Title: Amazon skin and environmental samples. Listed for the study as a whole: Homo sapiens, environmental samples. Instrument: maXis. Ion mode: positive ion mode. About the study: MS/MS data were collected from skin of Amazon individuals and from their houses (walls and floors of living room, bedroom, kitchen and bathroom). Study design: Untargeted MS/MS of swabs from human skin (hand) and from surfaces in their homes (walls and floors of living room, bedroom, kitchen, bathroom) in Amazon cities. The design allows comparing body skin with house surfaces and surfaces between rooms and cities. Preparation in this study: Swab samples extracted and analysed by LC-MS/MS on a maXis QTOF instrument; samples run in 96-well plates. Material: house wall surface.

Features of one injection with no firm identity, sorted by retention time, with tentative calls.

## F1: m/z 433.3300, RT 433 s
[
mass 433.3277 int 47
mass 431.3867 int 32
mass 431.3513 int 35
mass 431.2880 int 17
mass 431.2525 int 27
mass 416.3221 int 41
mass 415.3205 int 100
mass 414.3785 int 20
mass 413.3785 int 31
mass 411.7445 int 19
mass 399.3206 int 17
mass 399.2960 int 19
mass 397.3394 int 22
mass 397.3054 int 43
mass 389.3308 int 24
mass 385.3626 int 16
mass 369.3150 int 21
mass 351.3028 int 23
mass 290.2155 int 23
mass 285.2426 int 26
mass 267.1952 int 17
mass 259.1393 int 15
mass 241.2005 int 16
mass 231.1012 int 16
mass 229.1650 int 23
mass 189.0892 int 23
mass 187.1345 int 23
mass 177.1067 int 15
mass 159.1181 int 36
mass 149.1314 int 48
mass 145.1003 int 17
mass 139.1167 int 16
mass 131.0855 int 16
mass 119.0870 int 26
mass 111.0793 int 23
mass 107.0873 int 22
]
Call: Tentative composition C27H45O4+. A better scan would help confirm this. Much of the strong signal is not assigned to this ion.

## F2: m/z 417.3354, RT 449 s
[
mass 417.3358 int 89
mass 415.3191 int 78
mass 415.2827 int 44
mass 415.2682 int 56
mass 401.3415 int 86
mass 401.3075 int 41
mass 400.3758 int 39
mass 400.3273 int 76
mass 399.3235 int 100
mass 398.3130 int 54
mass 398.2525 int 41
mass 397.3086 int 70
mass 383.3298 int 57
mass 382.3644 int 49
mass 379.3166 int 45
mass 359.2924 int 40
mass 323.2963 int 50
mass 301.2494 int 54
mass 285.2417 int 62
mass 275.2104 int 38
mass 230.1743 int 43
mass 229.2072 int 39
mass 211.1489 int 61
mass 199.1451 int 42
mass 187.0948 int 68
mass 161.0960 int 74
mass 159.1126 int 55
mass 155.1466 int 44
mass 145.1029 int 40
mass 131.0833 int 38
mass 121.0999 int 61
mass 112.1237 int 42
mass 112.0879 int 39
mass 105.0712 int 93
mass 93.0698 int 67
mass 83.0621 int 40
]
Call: Tentative composition C27H45O3+.

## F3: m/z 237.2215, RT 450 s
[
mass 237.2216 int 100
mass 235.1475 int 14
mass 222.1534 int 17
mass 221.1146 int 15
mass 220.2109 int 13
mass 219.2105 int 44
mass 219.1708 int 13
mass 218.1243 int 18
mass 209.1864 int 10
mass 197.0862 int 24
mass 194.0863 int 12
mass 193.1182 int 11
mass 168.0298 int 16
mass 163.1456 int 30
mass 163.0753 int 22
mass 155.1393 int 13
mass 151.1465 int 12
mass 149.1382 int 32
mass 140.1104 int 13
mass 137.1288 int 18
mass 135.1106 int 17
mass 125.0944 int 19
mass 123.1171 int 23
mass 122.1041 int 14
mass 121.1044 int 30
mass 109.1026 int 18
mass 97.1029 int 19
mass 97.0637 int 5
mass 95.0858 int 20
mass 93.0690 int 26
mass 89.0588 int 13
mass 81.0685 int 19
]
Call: The ion is C16H29O+. Much of the strong signal is not assigned to this ion.

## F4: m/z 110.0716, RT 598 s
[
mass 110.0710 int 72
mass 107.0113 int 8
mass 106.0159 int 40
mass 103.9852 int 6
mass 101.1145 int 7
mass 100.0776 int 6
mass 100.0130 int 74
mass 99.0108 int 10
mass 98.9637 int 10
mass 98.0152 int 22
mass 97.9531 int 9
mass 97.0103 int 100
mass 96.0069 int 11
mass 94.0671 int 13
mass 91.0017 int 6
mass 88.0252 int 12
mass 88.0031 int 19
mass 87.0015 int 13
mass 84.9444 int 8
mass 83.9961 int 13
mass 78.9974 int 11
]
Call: Tentative composition C5H8N3+. Much of the strong signal is not assigned to this ion.
